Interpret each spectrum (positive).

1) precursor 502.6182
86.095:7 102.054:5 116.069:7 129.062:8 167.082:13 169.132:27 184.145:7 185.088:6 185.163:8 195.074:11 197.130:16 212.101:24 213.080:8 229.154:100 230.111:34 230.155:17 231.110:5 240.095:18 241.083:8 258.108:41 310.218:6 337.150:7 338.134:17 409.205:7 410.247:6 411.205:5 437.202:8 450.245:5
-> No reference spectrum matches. No confident formula. By mass alone: 116.069 C5H10NO2+, 86.095 C5H12N+. Retention 4.2 min.

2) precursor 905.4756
217.133:11[C13H17N2O+] 219.145:4 227.099:12 245.128:19 296.159:8 316.163:8[C17H22N3O3+] 318.181:10 323.167:5 344.180:100 345.180:18 358.193:18 382.177:9 383.176:5 387.240:5 415.227:5 471.235:5 491.251:11 534.306:13 535.318:5 562.297:20 563.303:5 588.299:69 589.301:22 659.337:9 660.347:5 727.896:4 788.393:5 905.476:40[precursor]
-> [M+H]+ of C46H64N8O11; a weak lead is CC(NC(=O)C(NC(=O)C(N)Cc1ccccc1)C(C)C)C(=O)N1CCCC1C(=O)NC(Cc1ccccc1)C(=O)N1CCCC1C(=O)NC(CCC(=O)O)C(=O)NC(C(=O)O)C(C)C or something close to it. Confidence 0.63. Retention 4.2 min.
Ranked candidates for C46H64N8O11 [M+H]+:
- CC(NC(=O)C(NC(=O)C(N)Cc1ccccc1)C(C)C)C(=O)N1CCCC1C(=O)NC(Cc1ccccc1)C(=O)N1CCCC1C(=O)NC(CCC(=O)O)C(=O)NC(C(=O)O)C(C)C (63%)
- other (37%)

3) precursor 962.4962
217.129:5 227.099:16 244.126:6 245.125:10 268.165:6 326.163:17 327.175:4 415.229:7 471.215:10 472.230:7 473.242:5 474.240:4 548.267:87 549.265:27 550.273:4 570.294:22 571.289:6 641.323:5 740.397:19 741.396:14 792.385:63 793.393:31 794.388:10 795.404:4 887.425:5[C45H59N8O11+ loss of C3H9NO] 887.473:7 888.461:7 962.486:100[precursor]
-> Likely formula C48H67N9O12 ([M+H]+, ion C48H68N9O12+). Confidence 0.83. Retention 4.3 min.
Ranked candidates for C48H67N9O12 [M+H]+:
- CC(NC(=O)C(N)C(C)C)C(=O)N1CCCC1C(=O)NC(Cc1ccccc1)C(=O)N1CCCC1C(=O)NC(CCC(=O)O)C(=O)NC(C(=O)NC(Cc1ccccc1)C(=O)NCC(=O)O)C(C)C (in silico) (14%)
- other (86%)

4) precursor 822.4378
173.076:12 187.109:9 198.124:9 201.123:35[C9H17N2O3+] 217.078:19 217.132:28[C13H17N2O+] 229.154:79[C11H21N2O3+] 230.149:12[C10H20N3O3+] 233.136:16 242.138:10 245.123:58[C9H17N4O4+] 246.130:24 255.171:10[C18H23O+] 263.134:20[C9H19N4O5+] 288.104:11 300.184:49[C9H26N5O6+] 301.173:10 318.177:9 360.186:100 361.192:22 400.152:11 440.251:19 463.232:11 491.172:32[C22H27N4O9+] 523.249:27 524.244:15 690.351:10 707.381:11
-> Likely formula C42H59N7O10 ([M+H]+, ion C42H60N7O10+). This scan alone may not settle the call. Confidence 0.83. Retention 4.3 min.
Ranked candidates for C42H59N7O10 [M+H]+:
- CC(C)CC(NC(=O)C(N)CO)C(=O)NC(C(=O)NC(Cc1ccc(O)cc1)C(=O)N1CCCC1C(=O)NC(Cc1ccccc1)C(=O)N1CCCC1C(=O)O)C(C)C (in silico) (9%)
- CCC(C)C(NC(=O)C(N)CO)C(=O)NC(C(=O)NC(Cc1ccc(O)cc1)C(=O)N1CCCC1C(=O)NC(Cc1ccccc1)C(=O)N1CCCC1C(=O)O)C(C)C (in silico) (3%)
- other (88%)

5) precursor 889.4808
136.074:13[C8H10NO+] 183.145:5 217.131:7[C13H17N2O+] 219.138:4[C14H19O2+] 227.173:8 229.152:21 235.142:5[C13H19N2O2+] 244.127:8 245.134:11[C8H17N6O3+] 258.117:5 292.129:9 293.135:8 360.192:5 378.224:4 383.230:100 384.228:12 385.234:9 390.234:8 399.214:6 421.172:6 508.270:4 534.266:4 627.354:26 628.364:12 647.322:5 647.360:7 648.352:5 889.489:22
-> Tentative composition C46H65N8O10+. This scan alone may not settle the call. Confidence 0.68. Retention 4.3 min.

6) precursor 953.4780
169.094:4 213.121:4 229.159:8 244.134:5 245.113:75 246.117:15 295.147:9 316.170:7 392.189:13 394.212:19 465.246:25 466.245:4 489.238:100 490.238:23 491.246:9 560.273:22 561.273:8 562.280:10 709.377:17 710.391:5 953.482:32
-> Tentative composition C50H65N8O11+. Confidence 0.66. Retention 4.3 min.
Ranked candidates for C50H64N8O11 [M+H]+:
- CC(NC(=O)C(NC(=O)C(Cc1ccccc1)NC(=O)C(N)Cc1ccccc1)C(C)C)C(=O)N1CCCC1C(=O)NC(Cc1ccccc1)C(=O)N1CCCC1C(=O)NC(CCC(=O)O)C(=O)O (in silico) (12%)
- other (88%)

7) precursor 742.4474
120.083:5 155.077:6 169.133:53[C9H17N2O+] 170.133:8 183.147:5[C10H19N2O+] 197.126:13[C10H17N2O2+] 211.140:4[C6H19N4O4+] 229.153:100[C11H21N2O3+] 230.155:17 310.214:6[C21H28NO+] 338.133:32 367.231:5 391.199:4 409.209:31 410.215:8 437.204:53 438.206:11 441.311:4 512.285:5[C27H38N5O5+] 550.283:4 551.295:4
-> Tentative composition C38H60N7O8+. Confidence 0.63. Retention 4.5 min.

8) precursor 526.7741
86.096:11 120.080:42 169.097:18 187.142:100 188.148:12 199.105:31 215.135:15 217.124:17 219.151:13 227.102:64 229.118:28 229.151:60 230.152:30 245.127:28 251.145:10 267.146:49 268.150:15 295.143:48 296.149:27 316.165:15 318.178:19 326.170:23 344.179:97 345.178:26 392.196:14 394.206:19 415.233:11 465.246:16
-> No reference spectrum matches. No confident formula. By mass alone: 120.080 C8H10N+, 86.096 C5H12N+. Often a marker: 120.080 (phenylalanine immonium); isomers are possible. Retention 4.6 min.

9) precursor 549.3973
112.075:6[C6H10NO+] 129.099:5 133.097:5[C5H13N2O2+] 135.122:4[C4H15N4O+] 141.097:5 151.061:6[C6H7N4O+] 158.095:8[C11H12N+] 161.127:5[C7H17N2O2+] 175.118:15[C6H15N4O2+] 188.036:5 201.166:5 203.100:5[C8H15N2O4+] 207.098:5 209.078:5 227.181:4 255.126:5 269.186:5 280.181:5[C18H22N3+] 289.155:5 320.245:6 321.265:5[C18H33N4O+] 375.050:5 381.162:5 408.287:5[C27H38NO2+] 409.283:5 496.349:8[C30H46N3O3+ loss of 2 H2O + NH3] 547.373:7 549.394:100[precursor]
-> Likely Arg-UDCA, CC(CCC(=O)NC(CCCNC(=N)N)C(=O)O)C1CCC2C3C(O)CC4CC(O)CCC4(C)C3CCC12C or a close isomer (C30H52N4O5, [M+H]+). This scan alone may not settle the call. Confidence 0.78. Retention 5.0 min.
Ranked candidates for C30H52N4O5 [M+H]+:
- Arg-UDCA, CC(CCC(=O)NC(CCCNC(=N)N)C(=O)O)C1CCC2C3C(O)CC4CC(O)CCC4(C)C3CCC12C (14%)
- Arg-DCA, CC(CCC(=O)NC(CCCNC(=N)N)C(=O)O)C1CCC2C3CCC4CC(O)CCC4(C)C3CC(O)C12C (6%)
- other (80%)

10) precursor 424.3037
95.086:11[C7H11+] 109.101:17[C8H13+] 123.077:11 133.100:13[C10H13+] 143.084:15[C11H11+] 145.100:11[C11H13+] 183.118:16 185.134:20 197.130:11[C15H17+] 199.145:16[C15H19+] 209.131:19[C16H17+] 225.158:12 227.143:17[C16H19O+] 235.148:28 245.152:29 253.158:29 265.192:11 267.174:12 271.167:42 279.175:11 297.187:22 317.225:17 318.226:11[C16H32NO5+] 335.234:51[C24H31O+ loss of H11NO4] 336.247:10[C20H34NO3+ loss of C4H8O2] 353.245:100[C24H33O2+ loss of H9NO3] 354.249:24 371.255:21[C24H35O3+ loss of 2 H2O + NH3]
-> Tentatively 7-Ketodeoxycholic acid, CC(CCC(=O)O)C1CCC2C3C(=O)CC4CC(O)CCC4(C)C3CC(O)C12C (C24H38O5, [M+NH4]+). Confidence 0.63. Retention 5.1 min.
Ranked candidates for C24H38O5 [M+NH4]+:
- 7-Ketodeoxycholic acid, CC(CCC(=O)O)C1CCC2C3C(=O)CC4CC(O)CCC4(C)C3CC(O)C12C (63%)
- other (37%)

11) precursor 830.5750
271.167:6[C18H23O2+] 335.235:16[C24H31O+] 336.238:4 353.245:100[C24H33O2+] 354.249:22 371.257:40[C24H35O3+] 372.263:10 389.266:100[C24H37O4+] 390.270:21 391.274:5 407.277:11[C24H39O5+] 424.303:70[C24H42NO5+] 425.307:18 429.260:14[C26H37O5+]
-> Tentatively 3-alpha-7-beta-12-keto, CC(CCC(=O)O)C1CCC2C3C(O)CC4CC(O)CCC4(C)C3CC(=O)C12C (C24H38O5, [2M+NH4]+). Another ion of the same compound would help confirm this. Confidence 0.59. Retention 5.1 min.

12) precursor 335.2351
105.067:10 111.082:8 119.085:9[C9H11+] 153.068:13[C12H9+] 155.082:20 156.086:12 157.098:27[C12H13+] 167.083:20[C13H11+] 168.093:10 169.097:41 171.116:19[C13H15+] 179.083:16[C14H11+] 180.088:13 181.099:27[C14H13+] 183.115:34[C14H15+] 194.106:55 197.134:14 199.147:26[C15H19+] 209.131:100[C16H17+] 210.149:11 227.139:14 247.142:12 250.168:7 251.176:9[C19H23+ loss of C5H8O] 261.159:8 263.176:9[C20H23+ loss of C4H8O] 292.205:10 317.234:8
-> Tentative composition C24H31O+. Possibly formed in the source. Confidence 0.66. Retention 5.1 min.

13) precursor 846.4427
119.083:46 135.080:24[C9H11O+] 137.095:5[C9H13O+] 147.061:9 181.079:6 204.086:5[C8H14NO5+] 228.133:7 269.132:6[C21H17+] 281.139:38 282.143:7 359.199:6[C25H27O2+] 397.198:6[C24H29O5+] 415.210:100[C24H31O6+] 416.215:24 417.205:11 431.196:7[C31H27O2+] 437.192:47[C26H29O6+] 438.193:8[C18H32NO11+] 441.143:5[C31H21O3+] 453.196:6 805.996:6
-> Tentative composition C48H64NO12+. Another ion of the same compound would help confirm this. Confidence 0.73. Retention 6.1 min.

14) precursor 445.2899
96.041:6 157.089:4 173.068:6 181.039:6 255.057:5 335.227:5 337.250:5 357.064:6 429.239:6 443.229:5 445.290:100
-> Ion formula C25H42NaO5+; adduct and structure open. Another ion of the same compound would help confirm this. Retention 6.1 min.

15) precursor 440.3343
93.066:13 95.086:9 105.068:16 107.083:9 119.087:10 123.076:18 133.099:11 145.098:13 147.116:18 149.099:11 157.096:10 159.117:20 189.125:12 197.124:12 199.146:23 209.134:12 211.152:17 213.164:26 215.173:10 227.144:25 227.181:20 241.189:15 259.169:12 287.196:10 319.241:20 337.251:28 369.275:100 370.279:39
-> Ion formula C25H46NO5+; adduct and structure open. This scan alone may not settle the call. Retention 6.2 min.

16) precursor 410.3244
95.083:12[C7H11+] 105.070:13[C8H9+] 107.083:29[C8H11+] 109.100:17[C8H13+] 121.098:16 133.099:33[C10H13+] 135.115:30[C10H15+] 147.115:27[C11H15+] 149.131:33[C11H17+] 159.114:14[C12H15+] 161.131:19[C12H17+] 163.147:24[C12H19+] 175.147:29[C13H19+] 189.162:17[C14H21+] 193.123:11[C12H17O2+] 195.134:19 201.163:18[C15H21+] 203.141:11[C14H19O+] 215.179:27[C16H23+] 221.151:17[C14H21O2+] 229.193:18 243.205:17 247.169:41 249.183:20[C16H25O2+] 275.193:16 321.254:13[C24H33+ loss of H11NO4] 357.277:100[C24H37O2+ loss of 2 H2O + NH3] 358.280:27
-> Likely ChenoDeoxyCholic acid, CC(CCC(=O)O)C1CCC2C3C(O)CC4CC(O)CCC4(C)C3CCC12C or a close isomer (C24H40O4, [M+NH4]+). Likely class: Steroids and steroid derivatives. Confidence 0.84. Retention 6.3 min.
Ranked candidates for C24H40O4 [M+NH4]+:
- Hyodeoxycholic acid, CC(CCC(=O)O)C1CCC2C3CC(O)C4CC(O)CCC4(C)C3CCC12C (19%)
- 1beta,3alpha-Dihydroxy-5beta-cholan-24-oic Acid, CC(CCC(=O)O)C1CCC2C3CCC4CC(O)CC(O)C4(C)C3CCC12C (7%)
- CC(CCC(=O)O)C1CCC2C3CCC4CC(O)CCC4(C)C3C(O)CC12C (6%)
- ChenoDeoxyCholic acid, CC(CCC(=O)O)C1CCC2C3C(O)CC4CC(O)CCC4(C)C3CCC12C (6%)
- other (62%)

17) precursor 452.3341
95.086:11[C7H11+] 109.101:17[C8H13+] 119.084:14[C9H11+] 121.098:21 133.101:12[C10H13+] 135.114:27[C10H15+] 145.099:11[C11H13+] 147.117:18 149.128:16 161.132:19[C12H17+] 163.146:10[C12H19+] 173.132:10[C13H17+] 175.145:32[C13H19+] 189.159:10 193.119:13 201.161:14[C15H21+] 211.142:12 215.177:33[C16H23+] 221.152:20[C14H21O2+] 223.170:11[C14H23O2+] 229.191:16[C17H25+] 247.165:13[C16H23O2+] 261.182:23[C17H25O2+] 275.197:23[C18H27O2+] 321.258:11[C24H33+] 339.266:13[C24H35O+] 357.274:100[C24H37O2+ loss of C2H9NO3] 358.275:38
-> Likely formula C26H42O5 ([M+NH4]+, ion C26H46NO5+). This scan alone may not settle the call. Confidence 0.91. Retention 6.3 min.
Ranked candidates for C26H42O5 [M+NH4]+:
- CC(=O)OC1CCC2(C)C(CCC3C2CC(O)C2(C)C(C(C)CCC(=O)O)CCC32)C1 (24%)
- CC(=O)OC1CC2C(CCC3CC(O)CCC32C)C2CCC(C(C)CCC(=O)O)C12C (10%)
- CC(=O)OC1CCC2(C)C3CCC4(C)C(C(C)CCC(=O)O)CCC4C3CCC2(O)C1 (3%)
- CC(=O)OC1CC2CC(O)CCC2(C)C2CCC3(C)C(C(C)CCC(=O)O)CCC3C12 (3%)
- CC(=O)OC1CCC2(C)C(C1)CC(O)C1C2CCC2(C)C(C(C)CCC(=O)O)CCC12 (3%)
- other (57%)

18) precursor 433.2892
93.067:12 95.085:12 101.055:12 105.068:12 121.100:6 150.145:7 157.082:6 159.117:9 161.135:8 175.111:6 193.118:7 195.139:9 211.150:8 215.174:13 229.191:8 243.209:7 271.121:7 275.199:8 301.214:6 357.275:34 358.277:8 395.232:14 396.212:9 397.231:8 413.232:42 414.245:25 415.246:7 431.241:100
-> Tentative composition C24H42NaO5+. Another ion of the same compound would help confirm this. Much of the strong signal is not assigned to this ion. Retention 6.3 min.

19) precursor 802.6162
184.066:5 339.263:7[C24H35O+] 355.265:5 357.276:99[C24H37O2+] 358.278:23 373.270:5[C24H37O3+] 375.288:8[C24H39O3+] 376.294:6 410.319:9 413.180:5 413.259:23 415.279:100[C26H39O4+] 433.289:12 608.424:5 609.423:6
-> Tentative composition C48H84NO8+. Another ion of the same compound would help confirm this. Confidence 0.87. Retention 6.3 min.

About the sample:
Source: Mus musculus
Acquired on: maXis
Study design: Fecal cultures were incubated with microbially conjugated bile acids (amino acid conjugates of Gly, Ile, Leu, Phe, Tyr) at three concentrations. Blanks, extraction blanks, no-sample wells and unexposed fecal samples serve as controls.
Preparation in this study: Fecal cultures exposed to bile acid conjugates, extracted, and analysed by LC-MS/MS on a Bruker maXis qTOF.
Dose: 25 uM
Method: LC-MS maXis
Treatment: Phe-conjugated bile acid
Material: fecal culture
Project: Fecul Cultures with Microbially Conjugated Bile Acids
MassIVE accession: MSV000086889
